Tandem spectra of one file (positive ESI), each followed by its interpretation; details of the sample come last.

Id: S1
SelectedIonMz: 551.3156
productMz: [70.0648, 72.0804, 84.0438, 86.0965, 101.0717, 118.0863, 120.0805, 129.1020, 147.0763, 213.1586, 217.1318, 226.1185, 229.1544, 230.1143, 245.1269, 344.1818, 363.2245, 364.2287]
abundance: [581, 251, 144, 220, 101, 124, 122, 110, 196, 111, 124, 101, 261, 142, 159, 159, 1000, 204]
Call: By mass alone: 147.0763 C5H11N2O3+, 129.1020 C6H13N2O+, 120.0805 C8H10N+, 118.0863 C5H12NO2+, 86.0965 C5H12N+, 84.0438 C4H6NO+, 72.0804 C4H10N+, 70.0648 C4H8N+. Often a marker: 86.0965 (leucine or isoleucine immonium), 70.0648 (proline immonium); isomers are possible. No formula scored well. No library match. Retention time: 7.3 min.

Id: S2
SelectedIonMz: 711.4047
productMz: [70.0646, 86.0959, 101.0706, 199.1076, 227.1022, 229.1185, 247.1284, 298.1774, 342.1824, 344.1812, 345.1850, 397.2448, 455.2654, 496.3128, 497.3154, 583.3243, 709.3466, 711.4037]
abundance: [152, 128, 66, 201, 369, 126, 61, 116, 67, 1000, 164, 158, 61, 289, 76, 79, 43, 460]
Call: By mass alone: 101.0706 C4H9N2O+, 86.0959 C5H12N+, 70.0646 C4H8N+. Often a marker: 70.0646 (proline immonium); isomers are possible. No formula scored well. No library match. Retention time: 7.3 min.

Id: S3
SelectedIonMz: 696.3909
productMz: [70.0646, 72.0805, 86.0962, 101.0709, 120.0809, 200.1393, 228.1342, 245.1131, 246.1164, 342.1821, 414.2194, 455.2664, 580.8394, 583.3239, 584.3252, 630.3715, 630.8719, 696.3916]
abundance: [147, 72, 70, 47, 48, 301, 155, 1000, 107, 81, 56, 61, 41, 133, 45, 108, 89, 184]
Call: By mass alone: 86.0962 C5H12N+, 72.0805 C4H10N+, 70.0646 C4H8N+. No formula scored well. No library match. Retention time: 7.6 min.

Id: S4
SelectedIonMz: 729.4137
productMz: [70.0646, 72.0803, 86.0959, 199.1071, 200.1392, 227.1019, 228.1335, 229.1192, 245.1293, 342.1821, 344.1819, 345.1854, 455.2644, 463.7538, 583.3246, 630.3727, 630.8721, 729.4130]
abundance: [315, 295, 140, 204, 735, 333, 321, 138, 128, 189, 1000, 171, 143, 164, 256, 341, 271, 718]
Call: By mass alone: 86.0959 C5H12N+, 72.0803 C4H10N+, 70.0646 C4H8N+. Often a marker: 70.0646 (proline immonium); isomers are possible. No formula scored well. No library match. Retention time: 7.9 min.

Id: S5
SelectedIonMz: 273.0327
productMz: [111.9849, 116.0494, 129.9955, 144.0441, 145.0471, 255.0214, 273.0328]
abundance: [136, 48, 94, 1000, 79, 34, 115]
ion: ["C4H2NOS+ loss of C9H7NO2", "C8H6N+ from *c1c[nH]c2ccccc12", "C4H4NO2S+ from *c1nc(C(=O)O)cs1", "C9H6NO+ from *C(=O)c1c[nH]c2ccccc12", null, null, "C13H9N2O3S+ (precursor)"]
Call: [M+H]+ of C13H8N2O3S, probably Indolokine A5, O=C(O)c1csc(C(=O)c2c[nH]c3ccccc23)n1. Retention time: 7.5 min.
Ranked candidates for C13H8N2O3S [M+H]+: 74% Indolokine A5, O=C(O)c1csc(C(=O)c2c[nH]c3ccccc23)n1 | 3% 1H-indole-3-carbonyl 1,3-thiazole-4-carboxylate, O=C(OC(=O)c1c[nH]c2ccccc12)c1cscn1 | 23% something else

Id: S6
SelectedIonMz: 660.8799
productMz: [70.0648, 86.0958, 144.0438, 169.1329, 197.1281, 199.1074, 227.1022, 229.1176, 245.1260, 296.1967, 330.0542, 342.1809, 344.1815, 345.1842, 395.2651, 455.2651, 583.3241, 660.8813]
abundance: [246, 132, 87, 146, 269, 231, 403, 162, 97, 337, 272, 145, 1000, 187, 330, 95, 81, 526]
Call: By mass alone: 169.1329 C9H17N2O+, 86.0958 C5H12N+, 70.0648 C4H8N+. Often a marker: 70.0648 (proline immonium); isomers are possible. No formula scored well. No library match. Retention time: 7.3 min.

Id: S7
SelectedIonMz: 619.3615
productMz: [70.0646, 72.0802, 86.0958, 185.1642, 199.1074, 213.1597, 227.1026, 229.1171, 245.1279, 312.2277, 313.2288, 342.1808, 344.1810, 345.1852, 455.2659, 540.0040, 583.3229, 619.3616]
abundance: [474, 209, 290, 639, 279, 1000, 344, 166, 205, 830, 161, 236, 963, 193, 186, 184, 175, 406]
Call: By mass alone: 86.0958 C5H12N+, 72.0802 C4H10N+, 70.0646 C4H8N+. Often a marker: 86.0958 (leucine or isoleucine immonium), 70.0646 (proline immonium); isomers are possible. No formula scored well. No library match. Retention time: 7.5 min.

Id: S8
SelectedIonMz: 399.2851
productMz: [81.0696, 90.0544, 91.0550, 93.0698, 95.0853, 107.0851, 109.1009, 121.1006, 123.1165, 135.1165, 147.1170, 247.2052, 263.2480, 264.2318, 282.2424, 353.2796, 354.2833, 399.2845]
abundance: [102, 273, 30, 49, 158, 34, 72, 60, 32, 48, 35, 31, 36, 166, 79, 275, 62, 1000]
ion: ["C6H9+", "C3H8NO2+", null, "C7H9+", "C7H11+", "C8H11+", "C8H13+", "C9H13+", "C9H15+", "C10H15+", "C11H15+", "C17H27O+ loss of C4H12N2O4", "C17H31N2+ loss of C4H8O5", "C17H30NO+ loss of C4H9NO4", "C17H32NO2+ loss of C4H7NO3", "C20H37N2O3+ loss of CH2O2", null, "C21H39N2O5+ (precursor)"]
Call: Likely formula C21H38N2O5 ([M+H]+, ion C21H39N2O5+). Retention time: 7.4 min.

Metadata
Source: Burkholderia cenocepacia
Mass spectrometer: impact II
Preparation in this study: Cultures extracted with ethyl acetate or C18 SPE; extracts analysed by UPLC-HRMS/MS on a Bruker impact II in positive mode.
Method: positive mode, impact II
Strain: J2315
Extract: C18 SPE
Medium: M9 minimal medium
Data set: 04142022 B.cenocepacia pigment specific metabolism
